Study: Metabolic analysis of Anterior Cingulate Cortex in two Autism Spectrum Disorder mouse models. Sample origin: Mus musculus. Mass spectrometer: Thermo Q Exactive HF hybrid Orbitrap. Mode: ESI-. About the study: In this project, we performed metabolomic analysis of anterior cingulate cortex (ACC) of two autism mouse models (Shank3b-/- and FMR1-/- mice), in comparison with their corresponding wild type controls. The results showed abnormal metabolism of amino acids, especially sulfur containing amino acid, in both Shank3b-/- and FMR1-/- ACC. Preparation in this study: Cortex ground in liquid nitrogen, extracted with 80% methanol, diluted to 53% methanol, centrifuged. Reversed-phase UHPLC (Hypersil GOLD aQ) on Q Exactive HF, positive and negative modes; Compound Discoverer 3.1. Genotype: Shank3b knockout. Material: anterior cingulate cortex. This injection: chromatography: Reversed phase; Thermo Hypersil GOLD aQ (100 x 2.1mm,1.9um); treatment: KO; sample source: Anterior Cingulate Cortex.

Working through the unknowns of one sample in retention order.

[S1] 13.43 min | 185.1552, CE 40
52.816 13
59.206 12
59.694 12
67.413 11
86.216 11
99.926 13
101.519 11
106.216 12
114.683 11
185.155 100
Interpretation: Best ion formula, uncertain: C11H21O2-. This scan alone may not settle the call.

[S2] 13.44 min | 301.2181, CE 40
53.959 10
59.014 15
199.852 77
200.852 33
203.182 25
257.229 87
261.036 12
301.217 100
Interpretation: A weak lead: FA 20:5, C20H30O2, [M-H]-.

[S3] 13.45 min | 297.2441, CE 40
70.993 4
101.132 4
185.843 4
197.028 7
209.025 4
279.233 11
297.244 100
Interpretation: Ion formula C18H33O3-; adduct and structure open.

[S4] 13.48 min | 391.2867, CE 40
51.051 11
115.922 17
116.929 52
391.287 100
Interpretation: Best ion formula, uncertain: C24H39O4-.

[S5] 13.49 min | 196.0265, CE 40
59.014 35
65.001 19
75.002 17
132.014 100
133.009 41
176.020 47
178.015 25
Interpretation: Neutral losses: H2O to 178.015, HF to 176.020.

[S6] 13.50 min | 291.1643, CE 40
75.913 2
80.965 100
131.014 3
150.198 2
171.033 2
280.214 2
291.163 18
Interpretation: Best ion formula, uncertain: C14H27O4S-. (p = 0.81).
Peak assignments: 80.965 = HO3S-; 291.163 = C14H27O4S- precursor

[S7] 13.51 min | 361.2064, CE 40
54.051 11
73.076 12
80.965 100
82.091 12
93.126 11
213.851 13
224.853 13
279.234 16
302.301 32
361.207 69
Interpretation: Best ion formula, uncertain: C18H33O5S-. (p = 0.71).
Peak assignments: 80.965 = HO3S-; 279.234 = C18H31O2- (H2O3S lost); 361.207 = C18H33O5S- precursor
Chance of each structure for C18H34O5S [M-H]-: 9-sulfooctadec-9-enoic acid, CCCCCCCCC=C(CCCCCCCC(=O)O)S(=O)(=O)O (0.11); 8-sulfooctadec-9-enoic acid, CCCCCCCCC=CC(CCCCCCC(=O)O)S(=O)(=O)O (0.04); other (0.85)

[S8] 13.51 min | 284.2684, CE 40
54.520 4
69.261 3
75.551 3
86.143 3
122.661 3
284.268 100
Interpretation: Best ion formula, uncertain: C18H35O2-. The selected precursor is its M+1 isotope peak.

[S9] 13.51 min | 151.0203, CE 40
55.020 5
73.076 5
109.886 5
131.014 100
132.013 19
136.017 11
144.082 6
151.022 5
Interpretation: Neutral losses: HF to 131.014.

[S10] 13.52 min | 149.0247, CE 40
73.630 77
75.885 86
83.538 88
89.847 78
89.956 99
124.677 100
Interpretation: Ion formula C8H5O3-; adduct and structure open. This scan alone may not settle the call. Much of the strong signal is not assigned to this ion.

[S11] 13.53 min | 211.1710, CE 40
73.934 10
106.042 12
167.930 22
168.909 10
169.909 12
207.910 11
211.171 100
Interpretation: Best ion formula, uncertain: C13H23O2-.

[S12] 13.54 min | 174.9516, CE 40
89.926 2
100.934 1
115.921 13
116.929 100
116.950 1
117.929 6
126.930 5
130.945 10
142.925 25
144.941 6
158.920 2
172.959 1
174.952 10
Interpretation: Reads as inorganic or metal-containing ion. (p = 0.80)

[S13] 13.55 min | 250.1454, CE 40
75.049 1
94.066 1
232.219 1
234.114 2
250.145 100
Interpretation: Best ion formula, uncertain: C14H20NO3-. (p = 0.78).
Peak assignments: 94.066 = C6H8N- (C8H12O3 lost); 234.114 = C13H16NO3- (CH4 lost); 250.145 = C14H20NO3- precursor
Chance of each structure for C14H21NO3 [M-H]-: 2,6-Di-tert-butyl-4-nitrophenol, CC(C)(C)c1cc([N+](=O)[O-])cc(C(C)(C)C)c1O (0.37); 2,4-di-tert-butyl-6-nitrophenol, CC(C)(C)c1cc([N+](=O)[O-])c(O)c(C(C)(C)C)c1 (0.10); other (0.53)

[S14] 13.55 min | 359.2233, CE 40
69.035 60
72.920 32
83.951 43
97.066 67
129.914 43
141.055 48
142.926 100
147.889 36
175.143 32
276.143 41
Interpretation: Best ion formula, uncertain: C22H31O4-. Much of the strong signal is not assigned to this ion.

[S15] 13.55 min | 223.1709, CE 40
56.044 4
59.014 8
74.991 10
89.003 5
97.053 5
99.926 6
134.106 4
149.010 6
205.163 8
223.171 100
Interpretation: Best ion formula, uncertain: C14H23O2-.
